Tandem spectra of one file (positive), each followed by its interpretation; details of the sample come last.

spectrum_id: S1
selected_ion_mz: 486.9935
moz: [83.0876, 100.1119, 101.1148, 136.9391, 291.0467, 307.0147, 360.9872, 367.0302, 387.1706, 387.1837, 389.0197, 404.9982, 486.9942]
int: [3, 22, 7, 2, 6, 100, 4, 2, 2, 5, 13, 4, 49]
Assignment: Neutral losses: H3PO4 to 389.0197. Low-mass fragments fit 100.1119 C6H14N+. RT = 0.4 min

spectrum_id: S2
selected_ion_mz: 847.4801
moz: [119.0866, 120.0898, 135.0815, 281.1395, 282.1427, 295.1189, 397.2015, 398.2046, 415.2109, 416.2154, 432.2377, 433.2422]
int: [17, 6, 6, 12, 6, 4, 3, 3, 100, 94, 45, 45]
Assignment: Low-mass fragments fit 135.0815 C9H11O+, 119.0866 C9H11+. RT = 0.6 min

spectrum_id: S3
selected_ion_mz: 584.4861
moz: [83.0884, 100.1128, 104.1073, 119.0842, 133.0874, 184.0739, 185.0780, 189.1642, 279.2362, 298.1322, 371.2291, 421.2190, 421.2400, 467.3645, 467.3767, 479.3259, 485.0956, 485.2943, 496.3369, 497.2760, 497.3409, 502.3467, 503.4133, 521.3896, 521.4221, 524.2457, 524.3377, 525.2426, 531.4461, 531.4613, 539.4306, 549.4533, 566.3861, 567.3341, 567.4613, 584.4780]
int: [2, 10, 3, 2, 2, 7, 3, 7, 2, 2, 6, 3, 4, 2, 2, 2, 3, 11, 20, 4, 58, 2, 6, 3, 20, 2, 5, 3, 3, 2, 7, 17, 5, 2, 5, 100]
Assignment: Neutral losses: C2H7N to 539.4306. Low-mass fragments fit 104.1073 C5H14NO+, 100.1128 C6H14N+. RT = 1.5 min

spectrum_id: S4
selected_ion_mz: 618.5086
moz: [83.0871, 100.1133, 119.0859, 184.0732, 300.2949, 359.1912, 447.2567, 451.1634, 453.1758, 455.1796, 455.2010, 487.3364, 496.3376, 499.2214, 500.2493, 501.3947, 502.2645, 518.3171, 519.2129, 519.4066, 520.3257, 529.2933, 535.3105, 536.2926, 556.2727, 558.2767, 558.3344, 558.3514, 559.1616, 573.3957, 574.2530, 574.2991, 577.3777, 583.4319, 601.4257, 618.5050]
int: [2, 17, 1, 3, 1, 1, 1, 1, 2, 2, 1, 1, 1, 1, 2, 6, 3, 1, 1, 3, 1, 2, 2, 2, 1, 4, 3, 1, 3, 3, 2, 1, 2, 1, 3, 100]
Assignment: Ion formula probably C38H68NO5+. RT = 1.5 min

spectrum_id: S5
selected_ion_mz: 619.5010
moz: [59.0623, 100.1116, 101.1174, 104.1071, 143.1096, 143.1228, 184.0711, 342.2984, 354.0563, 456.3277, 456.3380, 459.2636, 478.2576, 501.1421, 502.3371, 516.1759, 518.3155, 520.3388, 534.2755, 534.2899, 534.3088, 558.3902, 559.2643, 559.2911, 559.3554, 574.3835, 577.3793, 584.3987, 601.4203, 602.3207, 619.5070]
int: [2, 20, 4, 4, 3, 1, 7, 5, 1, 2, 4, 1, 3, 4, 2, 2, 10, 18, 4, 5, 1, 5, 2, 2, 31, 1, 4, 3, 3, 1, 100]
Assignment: Low-mass fragments fit 104.1071 C5H14NO+, 100.1116 C6H14N+. RT = 1.6 min

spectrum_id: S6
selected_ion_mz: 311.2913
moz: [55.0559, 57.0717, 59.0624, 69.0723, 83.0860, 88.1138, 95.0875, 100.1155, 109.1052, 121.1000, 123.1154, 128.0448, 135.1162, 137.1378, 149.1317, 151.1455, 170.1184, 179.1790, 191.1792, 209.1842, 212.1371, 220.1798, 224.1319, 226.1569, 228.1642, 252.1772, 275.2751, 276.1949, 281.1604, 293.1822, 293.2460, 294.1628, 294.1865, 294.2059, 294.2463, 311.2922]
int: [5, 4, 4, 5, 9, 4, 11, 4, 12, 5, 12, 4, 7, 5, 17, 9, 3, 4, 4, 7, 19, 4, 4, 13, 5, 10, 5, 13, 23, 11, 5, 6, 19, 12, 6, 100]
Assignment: Low-mass fragments fit 83.0860 C6H11+. RT = 1.7 min

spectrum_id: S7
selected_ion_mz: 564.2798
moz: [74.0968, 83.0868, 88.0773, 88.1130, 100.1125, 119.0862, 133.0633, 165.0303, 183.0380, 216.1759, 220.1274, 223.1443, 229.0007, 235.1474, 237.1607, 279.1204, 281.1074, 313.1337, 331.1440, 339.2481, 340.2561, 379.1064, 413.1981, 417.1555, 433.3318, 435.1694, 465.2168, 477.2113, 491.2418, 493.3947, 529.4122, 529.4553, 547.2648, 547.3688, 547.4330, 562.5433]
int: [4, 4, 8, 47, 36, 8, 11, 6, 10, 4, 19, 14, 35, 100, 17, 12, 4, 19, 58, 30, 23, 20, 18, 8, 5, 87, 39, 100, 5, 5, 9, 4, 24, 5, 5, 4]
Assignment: Low-mass fragments fit 119.0862 C9H11+, 100.1125 C6H14N+, 88.1130 C5H14N+. RT = 1.7 min

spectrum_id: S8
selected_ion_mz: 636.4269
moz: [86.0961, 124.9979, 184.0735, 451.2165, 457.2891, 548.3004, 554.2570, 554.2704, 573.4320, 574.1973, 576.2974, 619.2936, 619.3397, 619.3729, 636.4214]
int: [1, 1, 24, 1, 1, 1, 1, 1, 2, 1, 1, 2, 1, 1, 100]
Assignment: Ion formula probably C32H63NO9P+. This scan alone may not settle the call. (p = 0.79). RT = 2.0 min.
Peak assignments: 184.0735 C5H15NO4P+ | 636.4214 C32H63NO9P+ (precursor)

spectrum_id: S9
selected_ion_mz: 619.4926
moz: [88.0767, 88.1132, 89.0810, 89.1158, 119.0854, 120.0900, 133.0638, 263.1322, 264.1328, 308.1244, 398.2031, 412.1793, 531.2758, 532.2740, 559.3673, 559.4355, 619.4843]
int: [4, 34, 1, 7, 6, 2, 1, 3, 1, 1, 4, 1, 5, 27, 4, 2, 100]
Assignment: Low-mass fragments fit 119.0854 C9H11+, 88.1132 C5H14N+, 88.0767 C4H10NO+. RT = 2.2 min

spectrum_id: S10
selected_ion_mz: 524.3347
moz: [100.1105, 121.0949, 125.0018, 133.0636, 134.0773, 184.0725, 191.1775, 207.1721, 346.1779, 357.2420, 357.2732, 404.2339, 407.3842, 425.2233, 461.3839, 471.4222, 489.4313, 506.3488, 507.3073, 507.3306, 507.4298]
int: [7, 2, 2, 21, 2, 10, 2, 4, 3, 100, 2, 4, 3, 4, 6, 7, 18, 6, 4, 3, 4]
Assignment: Candidate ion formulas, none certain: C27H46N3O7+ (54% of fragment height). RT = 3.8 min

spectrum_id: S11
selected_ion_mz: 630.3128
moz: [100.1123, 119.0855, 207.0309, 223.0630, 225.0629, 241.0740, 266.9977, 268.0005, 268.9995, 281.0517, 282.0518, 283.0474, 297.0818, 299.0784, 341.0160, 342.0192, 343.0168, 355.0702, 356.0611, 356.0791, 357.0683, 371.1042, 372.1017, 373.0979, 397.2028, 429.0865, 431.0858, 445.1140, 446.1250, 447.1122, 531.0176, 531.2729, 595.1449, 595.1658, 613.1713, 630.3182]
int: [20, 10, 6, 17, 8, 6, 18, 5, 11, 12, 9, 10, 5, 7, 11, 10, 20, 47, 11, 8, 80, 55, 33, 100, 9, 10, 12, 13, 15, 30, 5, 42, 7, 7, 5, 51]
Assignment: Low-mass fragments fit 119.0855 C9H11+, 100.1123 C6H14N+. RT = 3.8 min

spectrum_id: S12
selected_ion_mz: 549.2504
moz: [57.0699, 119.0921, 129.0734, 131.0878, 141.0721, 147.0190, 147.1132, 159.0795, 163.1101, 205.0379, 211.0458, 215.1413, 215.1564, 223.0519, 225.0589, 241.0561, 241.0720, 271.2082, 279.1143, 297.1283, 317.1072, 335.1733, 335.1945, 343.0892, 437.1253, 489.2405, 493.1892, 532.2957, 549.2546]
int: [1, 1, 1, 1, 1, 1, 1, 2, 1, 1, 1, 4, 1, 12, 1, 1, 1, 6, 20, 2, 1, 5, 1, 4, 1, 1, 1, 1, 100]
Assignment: Tentatively CC(C)(C)c1ccc(OP2OCC3(COP(Oc4ccccc4C(C)(C)C)OC3)CO2)c(C(C)(C)C)c1 or a related isomer (C29H42O6P2, [M+H]+). (p = 0.52). RT = 6.0 min.
Candidates for C29H42O6P2 [M+H]+, with the chance of each: CC(C)(C)c1ccc(OP2OCC3(CO2)COP(Oc2ccc(C(C)(C)C)cc2C(C)(C)C)OC3)cc1: 0.30 | CC(C)(C)c1ccc(OP2OCC3(COP(Oc4ccccc4C(C)(C)C)OC3)CO2)c(C(C)(C)C)c1: 0.30 | none of these: 0.40
Peak assignments: 159.0795 C11H11O+ | 205.0379 C4H15O5P2+ | 223.0519 C11H12O3P+ | 297.1283 C22H17O+ | 317.1072 C14H23O4P2+ | 335.1733 C12H33O6P2+ | 437.1253 C21H27O6P2+ | 493.1892 C25H35O6P2+ loss of C4H8 | 549.2546 C29H43O6P2+ (precursor)

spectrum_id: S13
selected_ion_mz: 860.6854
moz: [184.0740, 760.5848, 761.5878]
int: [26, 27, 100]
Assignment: Tentatively the lipid PC 40:2 (C48H92NO8P, [M+NH4]+). The selected precursor is its M+1 isotope peak. (p = 0.59). RT = 6.7 min

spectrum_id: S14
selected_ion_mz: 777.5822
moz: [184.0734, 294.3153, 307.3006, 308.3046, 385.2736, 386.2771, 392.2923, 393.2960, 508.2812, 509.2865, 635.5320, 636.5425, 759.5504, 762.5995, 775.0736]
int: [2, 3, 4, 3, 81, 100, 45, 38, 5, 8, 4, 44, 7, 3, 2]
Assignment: Ion formula probably C46H82O7P+. Another ion of the same compound would help confirm this. (p = 0.68). RT = 7.1 min.
Peak assignments: 392.2923 C24H40O4+•

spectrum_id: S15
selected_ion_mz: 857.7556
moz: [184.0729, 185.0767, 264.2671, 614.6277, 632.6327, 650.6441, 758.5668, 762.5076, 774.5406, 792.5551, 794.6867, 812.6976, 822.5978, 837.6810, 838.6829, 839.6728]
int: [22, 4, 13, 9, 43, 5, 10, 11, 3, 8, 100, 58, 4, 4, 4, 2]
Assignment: Ion C50H101N2O8+, likely [M+NH4]+ of C50H97NO8; structure open. (p = 0.90). RT = 8.3 min.
Peak assignments: 184.0729 C9H12O4+• | 264.2671 C18H34N+ | 632.6327 C42H82NO2+ | 650.6441 C42H84NO3+ | 794.6867 C48H92NO7+ loss of C2H9NO | 812.6976 C48H94NO8+ loss of C2H7N

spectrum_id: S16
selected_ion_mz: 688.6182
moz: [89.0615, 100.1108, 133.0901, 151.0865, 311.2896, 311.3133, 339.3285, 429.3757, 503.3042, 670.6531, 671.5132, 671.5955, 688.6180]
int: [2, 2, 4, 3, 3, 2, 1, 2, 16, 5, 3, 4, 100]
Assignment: The ion is C42H83NNaO4+. Another ion of the same compound would help confirm this. RT = 8.7 min

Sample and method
Organism or sample type: Homo sapiens
Method: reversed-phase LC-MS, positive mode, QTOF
Treatment: peak exercise
Clinical group: healthy control
Material: plasma
Data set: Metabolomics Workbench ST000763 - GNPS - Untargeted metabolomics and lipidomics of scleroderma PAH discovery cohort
